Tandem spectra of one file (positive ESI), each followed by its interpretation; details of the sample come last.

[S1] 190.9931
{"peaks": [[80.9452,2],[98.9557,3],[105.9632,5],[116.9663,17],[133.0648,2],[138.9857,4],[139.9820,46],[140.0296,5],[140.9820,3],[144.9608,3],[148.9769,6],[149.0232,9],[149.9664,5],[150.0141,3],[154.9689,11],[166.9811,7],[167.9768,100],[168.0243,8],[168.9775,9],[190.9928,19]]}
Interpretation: Likely inorganic or metal-containing ion. RT 331 s.

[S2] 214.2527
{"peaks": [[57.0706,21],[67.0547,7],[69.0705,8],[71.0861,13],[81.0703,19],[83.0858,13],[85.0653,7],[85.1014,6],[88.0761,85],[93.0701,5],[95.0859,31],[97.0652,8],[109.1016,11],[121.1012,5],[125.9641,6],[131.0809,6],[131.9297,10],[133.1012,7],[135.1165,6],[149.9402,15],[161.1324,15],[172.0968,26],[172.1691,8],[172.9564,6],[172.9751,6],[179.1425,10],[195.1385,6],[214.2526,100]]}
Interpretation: Likely formula C14H28 ([M+NH4]+, ion C14H32N+). RT 352 s.

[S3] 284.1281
{"peaks": [[55.0551,3,"C4H7+"],[57.0706,6,"C4H9+"],[67.0549,4,"C5H7+"],[69.0706,5,"C5H9+"],[71.0860,7,"C5H11+"],[80.9483,3],[81.0704,7,"C6H9+"],[83.0860,5,"C6H11+"],[85.1015,3],[89.0602,4],[93.0701,3,"C7H9+"],[95.0858,8,"C7H11+"],[97.0651,3,"C6H9O+"],[97.1015,5,"C7H13+"],[107.0859,3,"C8H11+"],[108.0446,6,"C6H6NO+"],[109.1015,6,"C8H13+"],[111.0805,2,"C7H11O+"],[121.1014,5,"C9H13+"],[123.1169,3],[135.1167,3],[149.1326,3],[156.0113,23],[247.2411,3],[265.2149,3],[266.1169,19,"C17H16NO2+ (loss of H2O)"],[267.1953,3],[284.1277,100,"C17H18NO3+ precursor"]]}
Interpretation: Best ion formula, uncertain: C17H18NO3+. RT 345 s.

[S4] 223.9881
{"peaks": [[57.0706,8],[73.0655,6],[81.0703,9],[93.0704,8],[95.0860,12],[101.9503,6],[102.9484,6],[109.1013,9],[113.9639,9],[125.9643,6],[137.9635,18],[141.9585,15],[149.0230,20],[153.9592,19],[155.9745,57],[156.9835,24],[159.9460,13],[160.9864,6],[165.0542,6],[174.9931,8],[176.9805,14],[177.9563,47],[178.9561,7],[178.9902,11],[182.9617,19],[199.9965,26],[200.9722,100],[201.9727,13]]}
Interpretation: Likely inorganic or metal-containing ion. RT 333 s.

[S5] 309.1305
{"peaks": [[59.0499,2,"C3H7O+"],[282.0735,1],[309.1305,100,"C14H22NaO6+ precursor"]]}
Interpretation: [M+Na]+ of C14H22O6; best candidate, uncertain: C=C(C)C(=O)OCCOCCOCCOC(=O)C(=C)C. This ion alone may not settle the call. RT 335 s.

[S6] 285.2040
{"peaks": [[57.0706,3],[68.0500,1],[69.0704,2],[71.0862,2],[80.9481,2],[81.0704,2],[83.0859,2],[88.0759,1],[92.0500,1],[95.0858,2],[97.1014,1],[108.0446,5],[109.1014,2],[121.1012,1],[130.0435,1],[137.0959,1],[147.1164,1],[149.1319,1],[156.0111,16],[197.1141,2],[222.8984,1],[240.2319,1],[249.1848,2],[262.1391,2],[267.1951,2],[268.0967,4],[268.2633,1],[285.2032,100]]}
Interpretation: Mass differences fit H2O to 267.1951. Fragments with one fitting formula: 92.0500 C6H6N+, 83.0859 C6H11+, 81.0704 C6H9+, 71.0862 C5H11+, 69.0704 C5H9+, 57.0706 C4H9+. RT 354 s.

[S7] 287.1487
{"peaks": [[69.0340,6,"C4H5O+"],[100.0761,3],[108.0447,3],[113.0599,100,"C6H9O2+"],[114.0631,6],[156.0112,10],[157.0144,2],[222.8986,6],[240.9097,4],[242.0808,19],[260.0916,11],[268.0966,3],[287.1467,7,"C14H23O6+ precursor"]]}
Interpretation: [M+H]+ of C14H22O6; best candidate, uncertain: C=C(C)C(=O)OCCOCCOCCOC(=O)C(=C)C. This scan alone may not settle the call. RT 342 s.
Structure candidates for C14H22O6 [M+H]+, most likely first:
- C=C(C)C(=O)OCCOCCOCCOC(=O)C(=C)C 0.68
- not listed 0.32

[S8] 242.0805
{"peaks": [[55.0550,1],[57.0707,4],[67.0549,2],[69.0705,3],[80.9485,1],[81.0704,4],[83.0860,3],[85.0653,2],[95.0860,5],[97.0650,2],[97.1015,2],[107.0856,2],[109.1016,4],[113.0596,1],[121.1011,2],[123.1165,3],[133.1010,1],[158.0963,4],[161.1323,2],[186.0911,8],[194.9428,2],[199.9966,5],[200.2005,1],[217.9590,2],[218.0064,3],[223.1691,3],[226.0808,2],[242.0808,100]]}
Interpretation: Best ion formula, uncertain: C14H12NO3+. RT 338 s.

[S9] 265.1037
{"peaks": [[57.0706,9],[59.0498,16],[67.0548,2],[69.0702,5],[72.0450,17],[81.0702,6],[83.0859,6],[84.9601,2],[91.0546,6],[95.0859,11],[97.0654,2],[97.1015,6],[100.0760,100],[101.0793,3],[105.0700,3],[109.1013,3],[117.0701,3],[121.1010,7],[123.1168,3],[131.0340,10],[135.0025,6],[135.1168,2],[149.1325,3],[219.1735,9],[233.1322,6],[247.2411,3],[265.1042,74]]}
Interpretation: Tentative formulas, best first: C10H21N2O2S2+ (score 0.33, explains 83%); C9H17N2O7+ (score 0.10, explains 84%). Fragments with one fitting formula: 121.1010 C9H13+, 100.0760 C5H10NO+, 97.1015 C7H13+, 95.0859 C7H11+, 91.0546 C7H7+, 83.0859 C6H11+, 81.0702 C6H9+, 72.0450 C3H6NO+, 69.0702 C5H9+, 59.0498 C3H7O+, 57.0706 C4H9+. RT 334 s.

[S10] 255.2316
{"peaks": [[55.0550,10,"C4H7+"],[57.0706,36,"C4H9+"],[67.0549,11,"C5H7+"],[69.0704,23,"C5H9+"],[71.0861,22,"C5H11+"],[81.0704,22,"C6H9+"],[83.0860,23,"C6H11+"],[84.9602,15],[85.1016,10,"C6H13+"],[95.0859,25,"C7H11+"],[97.0652,11,"C6H9O+"],[97.1014,13,"C7H13+"],[107.0856,11,"C8H11+"],[109.1014,29,"C8H13+"],[121.1012,14,"C9H13+"],[123.1173,11,"C9H15+"],[135.1166,18,"C10H15+"],[149.1323,15],[151.1478,10,"C11H19+"],[158.9278,15],[195.1378,100],[196.1407,12],[199.0965,10],[204.9330,14],[214.9169,16],[219.2101,14,"C16H27+ (loss of 2 H2O)"],[232.9279,43],[237.1850,14]]}
Interpretation: Best ion formula, uncertain: C16H31O2+. This spectrum alone may not be enough to confirm it. RT 341 s.

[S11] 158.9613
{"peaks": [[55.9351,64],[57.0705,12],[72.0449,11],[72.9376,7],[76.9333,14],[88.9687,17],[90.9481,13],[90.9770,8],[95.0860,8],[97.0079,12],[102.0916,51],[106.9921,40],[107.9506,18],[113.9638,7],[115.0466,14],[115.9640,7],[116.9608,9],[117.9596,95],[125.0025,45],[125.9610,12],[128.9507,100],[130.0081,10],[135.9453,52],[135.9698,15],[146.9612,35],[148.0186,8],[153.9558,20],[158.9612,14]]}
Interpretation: Likely inorganic or metal-containing ion. RT 330 s.

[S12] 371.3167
{"peaks": [[55.0550,5,"C4H7+"],[57.0707,25,"C4H9+"],[59.0495,3],[69.0704,6,"C5H9+"],[71.0861,36,"C5H11+"],[73.0290,4,"C3H5O2+"],[80.9483,14],[81.0706,5,"C6H9+"],[83.0495,7,"C5H7O+"],[89.0603,7],[90.9775,9],[101.0602,47,"C5H9O2+"],[104.0344,3],[107.0861,4,"C8H11+"],[111.0443,71,"C6H7O2+"],[115.0753,7,"C6H11O2+"],[120.0334,4],[124.0870,27],[129.0546,97,"C6H9O3+"],[130.0581,4],[133.0860,14],[147.0651,99,"C6H11O4+"],[259.0579,7],[268.2631,100],[269.2661,13],[283.2633,5,"C18H35O2+ (loss of C4H8O2)"],[334.2350,5],[344.1755,7]]}
Interpretation: Composition C22H43O4+; not identified further. Likely class: Fatty Acyls. RT 351 s.

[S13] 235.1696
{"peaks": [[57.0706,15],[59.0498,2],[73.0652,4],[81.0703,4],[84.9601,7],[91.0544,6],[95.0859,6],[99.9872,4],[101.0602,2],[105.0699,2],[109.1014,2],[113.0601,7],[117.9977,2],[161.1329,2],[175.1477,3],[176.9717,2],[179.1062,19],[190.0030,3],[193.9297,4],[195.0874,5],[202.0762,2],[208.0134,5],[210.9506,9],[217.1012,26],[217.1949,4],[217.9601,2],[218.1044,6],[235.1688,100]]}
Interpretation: Likely formula C15H22O2 ([M+H]+, ion C15H23O2+). RT 342 s.

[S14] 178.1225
{"peaks": [[57.0342,3,"C3H5O+"],[58.0658,15,"C3H8N+"],[59.0736,1],[84.9601,2],[88.0219,7],[91.0545,5,"C7H7+ (loss of C4H9NO)"],[95.0857,1],[107.0855,1],[118.0863,8],[119.0492,29,"C8H7O+ (loss of C3H9N)"],[120.0523,2],[121.1014,2,"C9H13+ (loss of C2H3NO)"],[128.9507,5],[133.1012,1,"C10H13+ (loss of CH3NO)"],[135.9270,1],[137.9635,1],[140.9511,1],[146.9612,2],[149.0231,14],[150.0262,1],[151.0751,1],[153.9366,3],[155.9749,6],[155.9966,2],[161.1320,1],[167.9771,1],[169.9773,1],[178.1224,100,"C11H16NO+ precursor"]]}
Interpretation: Likely formula C11H16NO ([M]+, ion C11H16NO+). RT 338 s.
Structure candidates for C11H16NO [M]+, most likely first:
- (2-formylphenyl)methyl-trimethylazanium, C[N+](C)(C)Cc1ccccc1C=O 0.30
- (3-formylphenyl)methyl-trimethylazanium, C[N+](C)(C)Cc1cccc(C=O)c1 0.25
- trimethyl(phenacyl)azanium, C[N+](C)(C)CC(=O)c1ccccc1 0.09
- not listed 0.36

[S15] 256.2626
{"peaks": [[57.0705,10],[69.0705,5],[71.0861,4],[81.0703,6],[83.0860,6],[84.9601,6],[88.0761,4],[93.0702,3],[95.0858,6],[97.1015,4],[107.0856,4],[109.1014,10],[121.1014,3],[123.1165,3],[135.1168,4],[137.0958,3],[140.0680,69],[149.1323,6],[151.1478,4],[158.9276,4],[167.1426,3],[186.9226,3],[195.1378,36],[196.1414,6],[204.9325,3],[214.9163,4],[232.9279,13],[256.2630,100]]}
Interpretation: Best ion formula, uncertain: C16H34NO+. Some main peaks are unassigned, so the spectrum may be mixed. RT 332 s.

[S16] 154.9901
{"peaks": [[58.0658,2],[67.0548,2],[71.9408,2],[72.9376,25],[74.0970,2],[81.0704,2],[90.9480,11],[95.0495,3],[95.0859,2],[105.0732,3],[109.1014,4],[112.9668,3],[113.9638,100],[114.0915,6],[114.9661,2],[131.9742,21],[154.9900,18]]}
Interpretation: Likely inorganic or metal-containing ion. RT 334 s.

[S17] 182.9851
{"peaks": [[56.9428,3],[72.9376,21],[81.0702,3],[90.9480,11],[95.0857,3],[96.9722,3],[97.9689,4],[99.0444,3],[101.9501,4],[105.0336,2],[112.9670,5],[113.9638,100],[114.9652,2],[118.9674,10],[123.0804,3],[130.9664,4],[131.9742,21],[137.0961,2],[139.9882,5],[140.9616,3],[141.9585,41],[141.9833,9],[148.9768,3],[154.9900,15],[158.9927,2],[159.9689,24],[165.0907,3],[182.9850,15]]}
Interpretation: Likely inorganic or metal-containing ion. RT 348 s.

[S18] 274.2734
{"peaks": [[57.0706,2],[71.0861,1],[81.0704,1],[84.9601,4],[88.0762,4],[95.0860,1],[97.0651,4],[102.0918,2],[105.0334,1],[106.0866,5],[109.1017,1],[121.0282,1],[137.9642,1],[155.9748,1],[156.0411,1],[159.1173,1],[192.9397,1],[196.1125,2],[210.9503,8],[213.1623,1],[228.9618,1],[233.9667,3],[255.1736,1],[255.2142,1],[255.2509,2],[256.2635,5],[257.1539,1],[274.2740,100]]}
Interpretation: Composition C16H36NO2+; not identified further. RT 339 s.

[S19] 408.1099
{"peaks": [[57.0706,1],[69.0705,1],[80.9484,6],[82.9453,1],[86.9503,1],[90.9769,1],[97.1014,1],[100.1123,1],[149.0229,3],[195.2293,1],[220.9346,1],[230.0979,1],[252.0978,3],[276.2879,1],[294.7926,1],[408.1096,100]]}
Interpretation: Composition C18H19N5NaO3S+; not identified further. This ion alone may not settle the call. RT 344 s.

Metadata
MS platform: Q Exactive
Preparation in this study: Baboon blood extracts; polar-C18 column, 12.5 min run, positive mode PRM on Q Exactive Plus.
This injection: method: polar-C18, positive PRM, Q Exactive Plus; run type: standard
Study: Massive UTEP BB Pos PRM 04192019
Accession: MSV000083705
